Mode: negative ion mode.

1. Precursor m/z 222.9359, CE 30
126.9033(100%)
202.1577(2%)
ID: Likely inorganic or metal-containing ion. It comes off at 68 s.

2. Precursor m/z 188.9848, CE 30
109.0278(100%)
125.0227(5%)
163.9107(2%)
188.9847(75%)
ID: Tentative composition C6H5O5S-. It comes off at 88 s.
Annotated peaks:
  109.0278: C6H5O2- (loss of SO3)
  125.0227: C6H5O3- (loss of O2S)
  188.9847: precursor

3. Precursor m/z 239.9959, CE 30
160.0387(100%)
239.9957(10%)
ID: Likely formula C9H7NO5S ([M-H]-, ion C9H6NO5S-). This scan alone may not settle the call. It comes off at 91 s.
Annotated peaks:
  160.0387: C9H6NO2- (loss of SO3)
  239.9957: precursor

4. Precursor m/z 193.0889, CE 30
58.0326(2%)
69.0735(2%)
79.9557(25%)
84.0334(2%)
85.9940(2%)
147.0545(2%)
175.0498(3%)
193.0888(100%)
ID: Ranked ion formulas (unconfirmed): C8H17O3S- 0.37. It comes off at 93 s.

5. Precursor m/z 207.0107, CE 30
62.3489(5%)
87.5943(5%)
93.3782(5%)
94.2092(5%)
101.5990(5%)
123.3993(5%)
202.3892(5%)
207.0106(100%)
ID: Ion formula C10H7O3S-; adduct and structure open. This scan alone may not settle the call. It comes off at 92 s.

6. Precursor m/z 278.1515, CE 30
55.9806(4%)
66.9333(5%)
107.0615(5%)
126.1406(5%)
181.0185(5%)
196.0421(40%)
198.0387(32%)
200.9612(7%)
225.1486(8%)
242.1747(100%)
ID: Tentative composition C13H25ClNO3-. This scan alone may not settle the call. It comes off at 86 s.
Annotated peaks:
  107.0615: C5H12Cl- (loss of C8H13NO3)
  242.1747: C13H24NO3- (loss of HCl)

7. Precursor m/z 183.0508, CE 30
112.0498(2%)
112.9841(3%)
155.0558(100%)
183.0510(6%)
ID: Mass differences fit CO to 155.0558. Ranked ion formulas (unconfirmed): C6H7N4O3- 0.41. It comes off at 120 s.

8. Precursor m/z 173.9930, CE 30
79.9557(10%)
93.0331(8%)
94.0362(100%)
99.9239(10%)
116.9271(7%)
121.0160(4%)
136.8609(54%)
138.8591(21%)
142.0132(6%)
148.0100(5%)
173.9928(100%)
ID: Mass differences fit SO3 to 94.0362. It comes off at 67 s.

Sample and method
Organism or sample type: Homo sapiens
Instrument: Thermo Q Exactive Plus Orbitrap
Study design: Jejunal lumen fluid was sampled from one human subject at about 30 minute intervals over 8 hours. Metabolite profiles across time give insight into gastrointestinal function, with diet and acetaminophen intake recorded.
Sample metadata: method: HILIC, negative mode; material: jejunum lumen supernatant; time: time point 18; factor: Time point 18
Project: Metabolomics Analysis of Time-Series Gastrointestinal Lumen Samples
